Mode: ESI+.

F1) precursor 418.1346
[101.0597   26 (C5H9O2+), 111.0440   59 (C6H7O2+), 129.0547   65 (C6H9O3+), 147.0651   34 (C6H11O4+), 183.1015   24 (C10H15O3+), 201.1118   100 (C10H17O4+), 291.0847   23, 319.0807   35 (C16H15O7+ (loss of CH9NO4)), 319.1181   23, 337.0923   58 (C16H17O8+ (loss of CH7NO3)), 347.0777   28, 347.1104   24, 355.1022   30 (C16H19O9+ (loss of CH5NO2)), 365.0842   53, 365.1268   29, 383.0955   62, 401.1032   23, 401.2160   22]
Assignment: Likely formula C17H20O11 ([M+NH4]+, ion C17H24NO11+). Confidence 0.90. Observed at 1.8 min.

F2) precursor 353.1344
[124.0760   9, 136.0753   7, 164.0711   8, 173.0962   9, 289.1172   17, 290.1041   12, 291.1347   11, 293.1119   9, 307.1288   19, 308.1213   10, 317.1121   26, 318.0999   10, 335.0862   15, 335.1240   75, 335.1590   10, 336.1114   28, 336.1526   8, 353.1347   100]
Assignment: Tentative composition C16H21N2O7+. Observed at 1.8 min.

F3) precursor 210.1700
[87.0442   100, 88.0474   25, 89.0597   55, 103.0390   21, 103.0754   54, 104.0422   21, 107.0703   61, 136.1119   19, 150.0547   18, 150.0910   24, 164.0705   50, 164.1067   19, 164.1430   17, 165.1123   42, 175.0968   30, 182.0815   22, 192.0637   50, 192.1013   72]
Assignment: Tentative composition C9H24NO4+. Observed at 1.8 min.

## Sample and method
Source given for the study: environmental samples
Instrument: Q Exactive
Preparation in this study: Seawater filtered at 0.22 µm, acidified to pH<2, extracted on Bond Elut PPL cartridges, resuspended; LC-MS/MS on Q Exactive; features processed in MZmine3.
Study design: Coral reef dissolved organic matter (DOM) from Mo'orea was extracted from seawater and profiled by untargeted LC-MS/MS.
Material: seawater DOM (PPL extract)
Method: Q Exactive LC-MS/MS, PPL extract
Setting: coral reef, Mo'orea
Project: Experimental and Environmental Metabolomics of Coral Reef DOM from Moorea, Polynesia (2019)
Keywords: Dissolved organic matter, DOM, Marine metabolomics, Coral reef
